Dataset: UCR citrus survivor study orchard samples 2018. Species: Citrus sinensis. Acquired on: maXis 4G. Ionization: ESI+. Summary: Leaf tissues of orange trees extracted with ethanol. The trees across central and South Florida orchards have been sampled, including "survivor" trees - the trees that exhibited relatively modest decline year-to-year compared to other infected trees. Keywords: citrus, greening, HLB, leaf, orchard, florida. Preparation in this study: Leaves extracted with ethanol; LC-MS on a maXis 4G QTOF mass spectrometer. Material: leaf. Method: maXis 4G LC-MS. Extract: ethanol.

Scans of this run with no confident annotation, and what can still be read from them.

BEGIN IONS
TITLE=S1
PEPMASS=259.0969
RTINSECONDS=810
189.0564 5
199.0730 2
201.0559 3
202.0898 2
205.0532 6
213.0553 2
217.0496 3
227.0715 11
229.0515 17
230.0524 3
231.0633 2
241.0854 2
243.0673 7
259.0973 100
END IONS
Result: Losses from the precursor: H2O to 241.0854, CH4O to 227.0715, C3H6 to 217.0496, C2H6O to 213.0553. Composition C15H15O4+; not identified further. This scan alone may not settle the call.

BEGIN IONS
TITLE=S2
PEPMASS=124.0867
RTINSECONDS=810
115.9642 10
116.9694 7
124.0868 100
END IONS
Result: Ion formula probably C6H10N3+. This scan alone may not settle the call.

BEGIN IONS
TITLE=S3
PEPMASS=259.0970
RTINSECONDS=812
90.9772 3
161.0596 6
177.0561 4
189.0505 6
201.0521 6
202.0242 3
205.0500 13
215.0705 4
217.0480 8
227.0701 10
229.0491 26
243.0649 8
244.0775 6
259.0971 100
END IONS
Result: Losses from the precursor: CH4O to 227.0701. Tentatively Xanthoxyletin, COc1c2c(cc3oc(=O)ccc13)OC(C)(C)C=C2 or a related isomer (C15H14O4, [M+H]+). This scan alone may not settle the call. Estimated probability 0.54.
Chance of each structure for C15H14O4 [M+H]+: Alloxanthoxyletin, COc1cc2oc(=O)ccc2c2c1C=CC(C)(C)O2 (0.13); Xanthoxyletin, COc1c2c(cc3oc(=O)ccc13)OC(C)(C)C=C2 (0.09); 5-Methoxyseselin, COc1cc2c(c3oc(=O)ccc13)C=CC(C)(C)O2 (0.08); 4-methoxy-8,8-dimethylpyrano[2,3-f]chromen-2-one, COc1cc(=O)oc2c3c(ccc12)OC(C)(C)C=C3 (0.07); 5-methoxy-2,2-dimethylpyrano[3,2-h]chromen-9-one, COc1cc2ccc(=O)oc2c2c1C=CC(C)(C)O2 (0.05); not listed (0.58)

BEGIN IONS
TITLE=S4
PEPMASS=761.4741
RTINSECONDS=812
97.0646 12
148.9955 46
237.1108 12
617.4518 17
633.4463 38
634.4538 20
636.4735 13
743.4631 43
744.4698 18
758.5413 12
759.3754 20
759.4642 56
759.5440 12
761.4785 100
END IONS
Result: Losses from the precursor: H2O to 743.4631. By mass alone: 97.0646 C6H9O+.

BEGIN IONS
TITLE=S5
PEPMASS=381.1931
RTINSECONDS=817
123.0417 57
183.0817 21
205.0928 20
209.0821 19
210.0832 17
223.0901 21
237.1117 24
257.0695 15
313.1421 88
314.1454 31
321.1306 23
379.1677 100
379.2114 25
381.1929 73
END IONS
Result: Unknown.

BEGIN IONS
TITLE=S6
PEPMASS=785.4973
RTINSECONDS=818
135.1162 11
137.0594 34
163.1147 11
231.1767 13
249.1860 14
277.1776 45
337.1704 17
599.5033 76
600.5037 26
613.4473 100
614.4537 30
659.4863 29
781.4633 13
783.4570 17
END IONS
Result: By mass alone: 135.1162 C10H15+.

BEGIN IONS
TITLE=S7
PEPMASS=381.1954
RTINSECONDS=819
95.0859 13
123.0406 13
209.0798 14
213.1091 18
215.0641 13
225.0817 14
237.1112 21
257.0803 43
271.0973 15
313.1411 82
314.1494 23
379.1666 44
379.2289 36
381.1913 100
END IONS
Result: By mass alone: 95.0859 C7H11+.

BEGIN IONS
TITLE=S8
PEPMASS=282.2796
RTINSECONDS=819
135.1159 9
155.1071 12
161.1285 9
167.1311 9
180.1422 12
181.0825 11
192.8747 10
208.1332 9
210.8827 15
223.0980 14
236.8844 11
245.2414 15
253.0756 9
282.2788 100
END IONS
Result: Composition C18H36NO+; not identified further. This scan alone may not settle the call.

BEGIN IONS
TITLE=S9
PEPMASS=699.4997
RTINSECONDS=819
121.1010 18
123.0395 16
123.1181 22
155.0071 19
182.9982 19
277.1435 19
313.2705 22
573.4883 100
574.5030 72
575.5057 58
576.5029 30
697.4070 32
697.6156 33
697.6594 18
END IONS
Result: Ion formula probably C39H72O8P+. This scan alone may not settle the call.

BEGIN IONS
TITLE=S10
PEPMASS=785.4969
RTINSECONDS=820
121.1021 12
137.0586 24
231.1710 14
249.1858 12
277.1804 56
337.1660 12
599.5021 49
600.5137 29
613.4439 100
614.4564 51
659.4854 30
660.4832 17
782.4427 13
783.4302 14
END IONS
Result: No annotation.

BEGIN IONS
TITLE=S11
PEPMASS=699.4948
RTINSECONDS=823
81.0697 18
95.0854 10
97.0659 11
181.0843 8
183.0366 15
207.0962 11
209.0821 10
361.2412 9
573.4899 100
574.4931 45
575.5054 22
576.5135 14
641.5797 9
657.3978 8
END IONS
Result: Fragment formulas: 575.5054 C37H67O4+, 573.4899 C37H65O4+. [M+H]+ of C39H71O8P; probably CCCCCC=CCC=CCCCCCCCC(=O)OC(COC(=O)CCCCCCCC=CCCCCCC)COP(=O)(O)OCC or a near isomer. Likely class: Glycerophospholipids. Estimated probability 0.75.
Chance of each structure for C39H71O8P [M+H]+: CCCCCC=CCC=CCCCCCCCC(=O)OC(COC(=O)CCCCCCCC=CCCCCCC)COP(=O)(O)OCC (0.14); CCCC=CCCCCCCCC(=O)OCC(COP(=O)(O)OCC)OC(=O)CCCCCCCCCC=CCC=CCCCCCC (0.09); CCCCC=CCC=CCCCCCCCC(=O)OC(COC(=O)CCCCCCCC=CCCCCCCC)COP(=O)(O)OCC (0.07); CCC=CCC=CCC=CCCCCCCCCCC(=O)OC(COC(=O)CCCCCCCCCCCCC)COP(=O)(O)OCC (0.07); CCCCC=CCCCCCCCC(=O)OCC(COP(=O)(O)OCC)OC(=O)CCCCCCCCCC=CCC=CCCCCC (0.05); not listed (0.58)

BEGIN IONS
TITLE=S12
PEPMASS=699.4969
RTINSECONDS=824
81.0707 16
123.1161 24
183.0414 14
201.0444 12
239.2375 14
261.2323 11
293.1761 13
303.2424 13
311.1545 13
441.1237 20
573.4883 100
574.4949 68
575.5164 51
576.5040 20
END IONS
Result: Peaks explained: 573.4883 C37H65O4+, 123.1161 C9H15+. Likely formula C39H71O8P ([M+H]+, ion C39H72O8P+). Estimated probability 0.75.
Chance of each structure for C39H71O8P [M+H]+: CCCCC=CCC=CCCCCCCCC(=O)OC(COC(=O)CCCCCCCC=CCCCCCCC)COP(=O)(O)OCC (0.10); CCCCCC=CCC=CCCCCCCCC(=O)OC(COC(=O)CCCCCCCC=CCCCCCC)COP(=O)(O)OCC (0.08); CCC=CCC=CCC=CCCCCCCCC(=O)OC(COC(=O)CCCCCCCCCCCCCCC)COP(=O)(O)OCC (0.08); CCCC=CCC=CCCCCCCCC(=O)OC(COC(=O)CCCCCCCC=CCCCCCCCC)COP(=O)(O)OCC (0.07); CCC=CCC=CCC=CCCCCCCCCCC(=O)OC(COC(=O)CCCCCCCCCCCCC)COP(=O)(O)OCC (0.07); not listed (0.60)

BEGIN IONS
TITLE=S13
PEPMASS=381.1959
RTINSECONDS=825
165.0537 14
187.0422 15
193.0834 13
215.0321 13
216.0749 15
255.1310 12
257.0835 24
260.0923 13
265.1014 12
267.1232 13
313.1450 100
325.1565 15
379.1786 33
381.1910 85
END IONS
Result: Candidate ion formulas, none certain: C18H29N4O3S+ (52% of fragment height).

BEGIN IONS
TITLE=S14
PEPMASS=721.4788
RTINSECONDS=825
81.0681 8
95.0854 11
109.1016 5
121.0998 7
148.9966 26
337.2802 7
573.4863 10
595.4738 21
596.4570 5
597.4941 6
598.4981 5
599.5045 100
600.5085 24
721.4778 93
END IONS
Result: Composition C39H71NaO8P+; not identified further. This scan alone may not settle the call.

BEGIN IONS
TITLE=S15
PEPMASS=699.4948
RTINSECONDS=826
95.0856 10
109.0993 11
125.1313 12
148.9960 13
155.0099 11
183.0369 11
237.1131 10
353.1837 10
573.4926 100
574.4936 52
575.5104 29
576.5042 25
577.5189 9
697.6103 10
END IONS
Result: Ion formula probably C39H72O8P+. This scan alone may not settle the call.

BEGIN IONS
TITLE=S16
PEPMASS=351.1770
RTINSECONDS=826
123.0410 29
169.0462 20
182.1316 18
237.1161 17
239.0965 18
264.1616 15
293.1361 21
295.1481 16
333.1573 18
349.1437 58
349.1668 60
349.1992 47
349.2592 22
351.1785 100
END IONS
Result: Ion formula probably C17H28NaO6+. The call may need more than this one scan. Some main peaks are unassigned, so the spectrum may be mixed.

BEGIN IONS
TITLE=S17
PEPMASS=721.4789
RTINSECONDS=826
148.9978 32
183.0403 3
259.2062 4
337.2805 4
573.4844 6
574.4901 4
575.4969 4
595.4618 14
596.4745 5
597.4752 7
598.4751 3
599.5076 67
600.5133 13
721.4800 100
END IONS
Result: Ion formula probably C39H71NaO8P+.

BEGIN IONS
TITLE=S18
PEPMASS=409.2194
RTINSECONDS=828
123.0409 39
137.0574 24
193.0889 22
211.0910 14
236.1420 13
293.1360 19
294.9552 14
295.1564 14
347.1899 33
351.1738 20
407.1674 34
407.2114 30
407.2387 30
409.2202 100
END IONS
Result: Unassigned.

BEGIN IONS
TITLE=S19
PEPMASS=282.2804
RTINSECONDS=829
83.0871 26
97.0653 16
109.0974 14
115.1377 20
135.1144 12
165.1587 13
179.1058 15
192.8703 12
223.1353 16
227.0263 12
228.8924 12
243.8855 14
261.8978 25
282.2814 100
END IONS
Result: By mass alone: 97.0653 C6H9O+.

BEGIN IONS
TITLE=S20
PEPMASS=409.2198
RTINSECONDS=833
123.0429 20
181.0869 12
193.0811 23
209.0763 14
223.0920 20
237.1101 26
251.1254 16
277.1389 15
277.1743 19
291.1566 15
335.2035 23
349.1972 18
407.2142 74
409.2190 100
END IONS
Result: Losses from the precursor: C2H4O2 to 349.1972. Ion formula probably C20H34NaO7+. The call may need more than this one scan.

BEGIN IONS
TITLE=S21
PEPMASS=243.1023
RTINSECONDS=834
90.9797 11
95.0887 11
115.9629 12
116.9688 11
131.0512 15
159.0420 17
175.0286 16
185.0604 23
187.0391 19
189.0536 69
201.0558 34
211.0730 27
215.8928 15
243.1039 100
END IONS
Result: Losses from the precursor: C3H6 to 201.0558, C4H8 to 187.0391.

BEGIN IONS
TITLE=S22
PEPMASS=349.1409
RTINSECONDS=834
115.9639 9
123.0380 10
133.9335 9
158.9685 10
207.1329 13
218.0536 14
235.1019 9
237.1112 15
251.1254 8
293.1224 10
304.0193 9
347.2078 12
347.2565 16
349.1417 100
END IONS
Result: Composition C20H22NaO4+; not identified further. Another ion of the same compound would help confirm this.

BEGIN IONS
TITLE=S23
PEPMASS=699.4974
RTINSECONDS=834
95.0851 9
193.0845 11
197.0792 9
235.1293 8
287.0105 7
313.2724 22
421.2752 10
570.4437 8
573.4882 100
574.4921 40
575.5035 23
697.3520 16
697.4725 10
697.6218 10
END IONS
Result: [M+H]+ of C39H71O8P; probably CCC=CCC=CCC=CCCCCCCCC(=O)OC(COC(=O)CCCCCCCCCCCCCCC)COP(=O)(O)OCC or a near isomer. Estimated probability 0.75.
Chance of each structure for C39H71O8P [M+H]+: CCC=CCC=CCC=CCCCCCCCC(=O)OC(COC(=O)CCCCCCCCCCCCCCC)COP(=O)(O)OCC (0.19); CCCC=CCCCCCCCC(=O)OCC(COP(=O)(O)OCC)OC(=O)CCCCCCCCCC=CCC=CCCCCCC (0.09); CCCCC=CCC=CCCCCCCCC(=O)OC(COC(=O)CCCCCCCC=CCCCCCCC)COP(=O)(O)OCC (0.07); CCC=CCC=CCC=CCCCCCCCCCC(=O)OC(COC(=O)CCCCCCCCCCCCC)COP(=O)(O)OCC (0.07); CCCCCC=CCC=CCCCCCCCC(=O)OC(COC(=O)CCCCCCCC=CCCCCCC)COP(=O)(O)OCC (0.05); not listed (0.53)

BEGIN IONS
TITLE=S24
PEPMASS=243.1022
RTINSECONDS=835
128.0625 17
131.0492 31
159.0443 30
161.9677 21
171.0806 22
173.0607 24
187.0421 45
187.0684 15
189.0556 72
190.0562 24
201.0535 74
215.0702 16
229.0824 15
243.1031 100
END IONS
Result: Losses from the precursor: C2H4 to 215.0702.

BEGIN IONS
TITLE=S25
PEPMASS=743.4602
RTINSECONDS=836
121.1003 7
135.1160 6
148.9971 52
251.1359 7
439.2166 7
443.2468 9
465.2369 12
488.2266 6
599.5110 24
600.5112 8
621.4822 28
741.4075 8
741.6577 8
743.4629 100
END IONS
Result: Ion formula probably C41H69NaO8P+. Another ion of the same compound would help confirm this.

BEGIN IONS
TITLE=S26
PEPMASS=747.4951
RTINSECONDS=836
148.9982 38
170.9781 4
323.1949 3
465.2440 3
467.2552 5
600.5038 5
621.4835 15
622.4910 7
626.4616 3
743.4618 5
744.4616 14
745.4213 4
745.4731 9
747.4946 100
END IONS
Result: Likely formula C41H73O8P ([M+Na]+, ion C41H73NaO8P+). Estimated probability 0.90.
Chance of each structure for C41H73O8P [M+Na]+: CCC=CCC=CCC=CCCCCCCCC(=O)OC(COC(=O)CCCCCCCC=CCCCCCCCC)COP(=O)(O)OCC (0.24); CCCC=CCC=CCCCCCCCC(=O)OCC(COP(=O)(O)OCC)OC(=O)CCCCCCCCCC=CCC=CCCCCC (0.07); not listed (0.69)

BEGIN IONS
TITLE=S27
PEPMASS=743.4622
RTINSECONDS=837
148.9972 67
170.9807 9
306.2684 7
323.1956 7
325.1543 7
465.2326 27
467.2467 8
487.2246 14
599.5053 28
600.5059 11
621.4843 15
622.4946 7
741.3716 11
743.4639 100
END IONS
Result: Ion formula probably C41H69NaO8P+. Another ion of the same compound would help confirm this. Estimated probability 0.76.

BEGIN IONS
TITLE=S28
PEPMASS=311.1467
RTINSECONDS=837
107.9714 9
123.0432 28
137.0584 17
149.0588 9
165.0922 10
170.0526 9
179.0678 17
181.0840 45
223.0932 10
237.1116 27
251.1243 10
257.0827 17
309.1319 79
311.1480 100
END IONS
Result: Losses from the precursor: C2H4O2 to 251.1243. Ion formula probably C14H24NaO6+. Estimated probability 0.61.

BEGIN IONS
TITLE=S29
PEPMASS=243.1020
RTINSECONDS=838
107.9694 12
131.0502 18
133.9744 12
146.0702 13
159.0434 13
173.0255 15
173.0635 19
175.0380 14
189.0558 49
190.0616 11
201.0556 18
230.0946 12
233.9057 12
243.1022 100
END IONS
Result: Losses from the precursor: C3H6 to 201.0556. Composition C15H15O3+; not identified further.
